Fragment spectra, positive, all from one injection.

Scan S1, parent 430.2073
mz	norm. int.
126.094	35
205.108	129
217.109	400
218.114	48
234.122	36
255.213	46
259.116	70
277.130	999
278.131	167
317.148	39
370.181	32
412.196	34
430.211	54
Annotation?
Unassigned. RT = 3.6 min

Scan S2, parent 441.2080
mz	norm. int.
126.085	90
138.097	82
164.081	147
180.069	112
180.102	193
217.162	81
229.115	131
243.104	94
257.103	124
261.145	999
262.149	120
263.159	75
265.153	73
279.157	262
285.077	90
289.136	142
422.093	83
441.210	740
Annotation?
Neutral losses: C6H10O5 to 279.157, C6H12O6 to 261.145. RT = 3.6 min

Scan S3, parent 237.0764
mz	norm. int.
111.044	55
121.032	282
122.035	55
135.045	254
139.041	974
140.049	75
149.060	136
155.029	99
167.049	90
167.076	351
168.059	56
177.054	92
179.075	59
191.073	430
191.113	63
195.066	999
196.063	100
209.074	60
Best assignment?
Best ion formula, uncertain: C12H13O5+. A better scan would help confirm this. RT = 3.7 min

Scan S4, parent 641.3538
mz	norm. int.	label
108.083	58
126.093	123
150.093	258
168.103	808
169.106	75
178.087	463	C10H12NO2+
179.091	52
196.098	462	C10H14NO3+
197.101	51
261.160	66	C15H21N2O2+
275.175	430	C16H23N2O2+
276.177	76
293.185	384	C16H25N2O3+
294.189	65
303.169	863
304.173	168
321.180	999
322.183	202
Which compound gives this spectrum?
Best ion formula, uncertain: C34H49N4O8+. Another ion of the same compound would help confirm this. Confidence 0.55. RT = 3.8 min

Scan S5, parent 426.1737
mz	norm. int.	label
101.026	57
111.011	68
131.081	87
146.097	69	C10H12N+
158.098	999
159.095	75
160.113	893	C11H14N+
161.119	101
176.107	134	C11H14NO+
186.093	237
187.097	64
188.107	85	C12H14NO+
204.104	372
232.135	888	C14H18NO2+ (C6H10O7 lost)
233.137	128
234.149	305	C14H20NO2+ (C6H8O7 lost)
250.145	454	C14H20NO3+ (C6H8O6 lost)
251.147	95
Best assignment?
Best ion formula, uncertain: C20H28NO9+. Confidence 0.53. RT = 3.9 min

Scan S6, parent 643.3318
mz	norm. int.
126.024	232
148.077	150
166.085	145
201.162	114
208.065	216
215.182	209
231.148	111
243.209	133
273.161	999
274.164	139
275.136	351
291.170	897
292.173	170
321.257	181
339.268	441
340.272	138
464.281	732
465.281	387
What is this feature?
Not annotated. RT = 4.0 min

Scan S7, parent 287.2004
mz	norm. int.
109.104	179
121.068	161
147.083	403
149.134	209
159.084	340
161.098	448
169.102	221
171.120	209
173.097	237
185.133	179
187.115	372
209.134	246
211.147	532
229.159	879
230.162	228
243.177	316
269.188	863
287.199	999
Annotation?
Low-mass fragments fit 169.102 C13H13+. RT = 4.1 min

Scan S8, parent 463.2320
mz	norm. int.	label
145.103	46
159.084	53
161.099	86
171.120	42
175.154	38
191.105	39
205.124	47
211.153	51
229.157	236
230.161	56
241.195	43	C18H25+
243.177	58
251.176	79
269.191	274	C19H25O+ (C6H10O7 lost)
270.189	48
287.133	53
287.200	999	C19H27O2+ (C6H8O6 lost)
288.203	214
Annotation?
C25H35O8+; most likely C25H34O8 as [M+H]+. No structure assigned. Class: Steroids and steroid derivatives. A better scan would help confirm this. Confidence 0.77. RT = 4.1 min.
Chance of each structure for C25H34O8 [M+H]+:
CC12C=CC(=O)C=C1CCC1C2C(O)CC2(C)C1CCC2(O)C(O)COC(=O)CCC(=O)O (in silico) 0.13
not listed 0.87

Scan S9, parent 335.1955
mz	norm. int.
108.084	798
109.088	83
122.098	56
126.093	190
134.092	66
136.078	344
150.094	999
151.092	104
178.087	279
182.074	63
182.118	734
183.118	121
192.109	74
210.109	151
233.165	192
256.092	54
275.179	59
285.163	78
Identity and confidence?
Composition C18H27N2O4+; not identified further. Some main peaks are unassigned, so the spectrum may be mixed. RT = 4.3 min

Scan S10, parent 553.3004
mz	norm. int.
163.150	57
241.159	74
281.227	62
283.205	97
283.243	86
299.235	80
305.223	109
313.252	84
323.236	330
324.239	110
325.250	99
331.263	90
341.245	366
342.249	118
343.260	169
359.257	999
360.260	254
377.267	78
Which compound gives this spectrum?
Composition C29H45O10+; not identified further. RT = 4.5 min

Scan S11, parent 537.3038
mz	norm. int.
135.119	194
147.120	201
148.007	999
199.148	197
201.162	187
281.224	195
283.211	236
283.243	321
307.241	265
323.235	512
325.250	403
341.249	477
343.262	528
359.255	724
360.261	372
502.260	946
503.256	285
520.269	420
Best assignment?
Composition C29H45O9+; not identified further. A better scan would help confirm this. RT = 4.5 min

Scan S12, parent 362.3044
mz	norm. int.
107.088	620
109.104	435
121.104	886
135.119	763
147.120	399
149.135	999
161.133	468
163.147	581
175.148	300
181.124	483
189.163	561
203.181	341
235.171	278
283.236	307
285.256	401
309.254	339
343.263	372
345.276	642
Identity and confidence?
Composition C23H40NO2+; not identified further. Some main peaks are unassigned, so the spectrum may be mixed. RT = 4.7 min

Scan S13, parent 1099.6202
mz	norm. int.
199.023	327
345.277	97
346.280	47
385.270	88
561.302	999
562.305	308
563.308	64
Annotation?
Composition C58H92NaO18+; not identified further. Another ion of the same compound would help confirm this. Some main peaks are unassigned, so the spectrum may be mixed. RT = 5.2 min

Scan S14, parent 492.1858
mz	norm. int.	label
107.089	52
133.101	87	C10H13+
145.102	51	C11H13+
149.031	57
149.136	55
163.036	64
184.073	130	C9H12O4+•
193.052	685	C13H7NO+•
194.056	91
199.150	59
207.062	55
225.164	74	C17H21+
231.181	55
251.091	999	C13H15O5+
309.124	77
321.254	80
401.257	90
456.346	66
Annotation?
Composition C24H30NO10+; not identified further. A better scan would help confirm this. Confidence 0.93. RT = 5.3 min

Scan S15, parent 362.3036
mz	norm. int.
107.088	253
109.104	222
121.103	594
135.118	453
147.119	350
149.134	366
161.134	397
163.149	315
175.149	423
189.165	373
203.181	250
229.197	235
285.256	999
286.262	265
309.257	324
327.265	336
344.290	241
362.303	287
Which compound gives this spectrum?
Composition C23H40NO2+; not identified further. RT = 5.5 min

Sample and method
Source given for the study: animalia
Instrument: maXis
Preparation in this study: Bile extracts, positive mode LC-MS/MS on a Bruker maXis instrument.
Method: positive mode LC-MS/MS, maXis
Material: bile
Study: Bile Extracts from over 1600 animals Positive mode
